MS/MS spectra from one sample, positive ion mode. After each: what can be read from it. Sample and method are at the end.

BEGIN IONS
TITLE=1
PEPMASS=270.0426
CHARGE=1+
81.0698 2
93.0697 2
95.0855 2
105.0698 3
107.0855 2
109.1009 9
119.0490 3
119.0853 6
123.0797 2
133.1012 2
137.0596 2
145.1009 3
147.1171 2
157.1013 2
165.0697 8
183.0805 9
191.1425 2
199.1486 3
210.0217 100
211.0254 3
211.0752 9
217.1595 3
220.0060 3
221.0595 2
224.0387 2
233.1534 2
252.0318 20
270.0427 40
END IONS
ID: Ion formula probably C11H12NO5S+. (p = 0.60). RT = 8.6 min.
Peaks:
m/z 119.0853 C9H11+
m/z 210.0217 C9H8NO3S+
m/z 252.0318 C11H10NO4S+
m/z 270.0427 precursor

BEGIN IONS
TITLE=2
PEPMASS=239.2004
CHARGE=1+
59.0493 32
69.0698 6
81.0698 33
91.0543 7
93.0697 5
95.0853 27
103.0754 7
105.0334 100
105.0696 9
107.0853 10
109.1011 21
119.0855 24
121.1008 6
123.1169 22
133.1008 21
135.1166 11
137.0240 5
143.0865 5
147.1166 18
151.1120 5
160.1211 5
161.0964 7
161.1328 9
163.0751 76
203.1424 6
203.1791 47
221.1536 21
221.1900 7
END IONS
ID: Likely formula C15H26O2 ([M+H]+, ion C15H27O2+). RT = 8.7 min

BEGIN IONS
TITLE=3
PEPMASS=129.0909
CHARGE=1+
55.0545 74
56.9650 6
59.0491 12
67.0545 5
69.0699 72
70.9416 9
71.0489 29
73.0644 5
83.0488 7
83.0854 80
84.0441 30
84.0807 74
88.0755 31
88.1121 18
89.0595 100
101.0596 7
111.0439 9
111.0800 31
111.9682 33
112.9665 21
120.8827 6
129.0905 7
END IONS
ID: Losses from the precursor: H2O to 111.0800, CH2O2 to 83.0854, C2H4O2 to 69.0699. Low-mass fragments fit 111.0800 C7H11O+, 101.0596 C5H9O2+, 89.0595 C4H9O2+, 88.0755 C4H10NO+, 84.0807 C5H10N+, 84.0441 C4H6NO+, 83.0854 C6H11+, 83.0488 C5H7O+, 71.0489 C4H7O+, 69.0699 C5H9+, 67.0545 C5H7+, 59.0491 C3H7O+, 55.0545 C4H7+. Possible markers: 89.0595 (polyethylene glycol unit), 84.0807 (lysine or pipecolate immonium), 84.0441 (glutamate or glutamine fragment). RT = 8.6 min

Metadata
Organisms in the study include: Aspergillaceae sp., Meruliaceae sp.
Acquired on: Q Exactive Plus
Sample: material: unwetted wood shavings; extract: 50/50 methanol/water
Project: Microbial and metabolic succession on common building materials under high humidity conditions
Keywords: metabolomics, built environment, wood
Accession: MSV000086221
